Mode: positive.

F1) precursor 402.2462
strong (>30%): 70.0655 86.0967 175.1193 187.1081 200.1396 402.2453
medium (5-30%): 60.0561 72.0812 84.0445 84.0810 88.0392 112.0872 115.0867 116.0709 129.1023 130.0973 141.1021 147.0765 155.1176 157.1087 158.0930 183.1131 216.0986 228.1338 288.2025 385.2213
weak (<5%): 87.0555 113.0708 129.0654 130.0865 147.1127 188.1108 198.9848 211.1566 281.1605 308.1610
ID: Ion C16H32N7O5+, likely [M+H]+ of C16H31N7O5; structure open. Likely class: Polypeptides. Estimated probability 0.98. Retention 19 s.
Possible structures for C16H31N7O5 [M+H]+ (probability): Asn-Leu-Arg, CC(C)CC(NC(=O)C(N)CC(N)=O)C(=O)NC(CCCN=C(N)N)C(=O)O 16%; asparagylisoleucylarginine, CCC(C)C(NC(=O)C(N)CC(N)=O)C(=O)NC(CCCN=C(N)N)C(=O)O 12%; not listed 72%
Peak formulas, by exact mass: 70.0655 = C4H8N+; 72.0812 = C4H10N+; 84.0445 = C4H6NO+; 84.0810 = C5H10N+; 86.0967 = C5H12N+; 87.0555 = C3H7N2O+; 88.0392 = C3H6NO2+; 112.0872 = C5H10N3+; 113.0708 = C5H9N2O+; 115.0867 = C5H11N2O+; 116.0709 = C5H10NO2+; 129.0654 = C5H9N2O2+; 129.1023 = C6H13N2O+; 130.0865 = C6H12NO2+; 130.0973 = C5H12N3O+; 141.1021 = C7H13N2O+; 147.0765 = C5H11N2O3+; 147.1127 = C6H15N2O2+; 155.1176 = C8H15N2O+; 157.1087 = C6H13N4O+; 158.0930 = C6H12N3O2+; 175.1193 = C6H15N4O2+; 183.1131 = C9H15N2O2+; 187.1081 = C8H15N2O3+; 200.1396 = C9H18N3O2+; 228.1338 = C10H18N3O3+; 281.1605 = C13H21N4O3+; 288.2025 = C12H26N5O3+; 385.2213 = C16H29N6O5+ loss of NH3; 402.2453 = C16H32N7O5+ precursor

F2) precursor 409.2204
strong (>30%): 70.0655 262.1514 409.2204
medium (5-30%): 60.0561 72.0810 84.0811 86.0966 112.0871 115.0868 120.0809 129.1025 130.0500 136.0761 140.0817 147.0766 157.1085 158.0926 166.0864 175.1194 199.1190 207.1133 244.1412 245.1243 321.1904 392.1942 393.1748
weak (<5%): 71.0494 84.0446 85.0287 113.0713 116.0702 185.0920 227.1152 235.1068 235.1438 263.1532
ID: [M+H]+ of C18H28N6O5; a weak lead is Arg-Ser-Phe, NC(N)=NCCCC(N)C(=O)NC(CO)C(=O)NC(Cc1ccccc1)C(=O)O or something close to it. Estimated probability 0.62. Retention 25 s.
Possible structures for C18H28N6O5 [M+H]+ (probability): Arg-Ser-Phe, NC(N)=NCCCC(N)C(=O)NC(CO)C(=O)NC(Cc1ccccc1)C(=O)O 62%; not listed 38%
Peak formulas, by exact mass: 70.0655 = C4H8N+; 72.0810 = C4H10N+; 84.0811 = C5H10N+; 86.0966 = C5H12N+; 112.0871 = C5H10N3+; 115.0868 = C5H11N2O+; 120.0809 = C8H10N+; 129.1025 = C6H13N2O+; 130.0500 = C5H8NO3+; 136.0761 = C8H10NO+; 140.0817 = C6H10N3O+; 147.0766 = C5H11N2O3+; 157.1085 = C6H13N4O+; 158.0926 = C6H12N3O2+; 166.0864 = C9H12NO2+; 175.1194 = C6H15N4O2+; 199.1190 = C8H15N4O2+; 207.1133 = C11H15N2O2+; 244.1412 = C9H18N5O3+; 245.1243 = C9H17N4O4+; 262.1514 = C9H20N5O4+; 392.1942 = C18H26N5O5+ loss of NH3; 409.2204 = C18H29N6O5+ precursor

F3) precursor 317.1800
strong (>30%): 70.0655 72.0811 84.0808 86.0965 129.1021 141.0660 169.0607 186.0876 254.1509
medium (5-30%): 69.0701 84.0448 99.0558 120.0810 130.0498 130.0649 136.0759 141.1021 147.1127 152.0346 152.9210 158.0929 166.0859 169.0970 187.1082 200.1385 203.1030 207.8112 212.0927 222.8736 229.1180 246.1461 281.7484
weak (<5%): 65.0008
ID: Fragments with one fitting formula: 169.0607 C7H9N2O3+, 147.1127 C6H15N2O2+, 141.1021 C7H13N2O+, 130.0649 C9H8N+, 130.0498 C5H8NO3+, 129.1021 C6H13N2O+, 120.0810 C8H10N+, 99.0558 C4H7N2O+, 86.0965 C5H12N+, 84.0808 C5H10N+, 84.0448 C4H6NO+, 72.0811 C4H10N+, 70.0655 C4H8N+, 69.0701 C5H9+. Formula: undetermined. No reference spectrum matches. Retention 35 s.

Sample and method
Species: Mus musculus
Mass spectrometer: Q Exactive
Preparation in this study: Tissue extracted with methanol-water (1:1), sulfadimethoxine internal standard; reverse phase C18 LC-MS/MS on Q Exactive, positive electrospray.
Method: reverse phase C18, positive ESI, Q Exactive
Extract: methanol-water (1:1)
Study: ABX 3D Mouse Plates 1-16
Tags: 3DMouse
MassIVE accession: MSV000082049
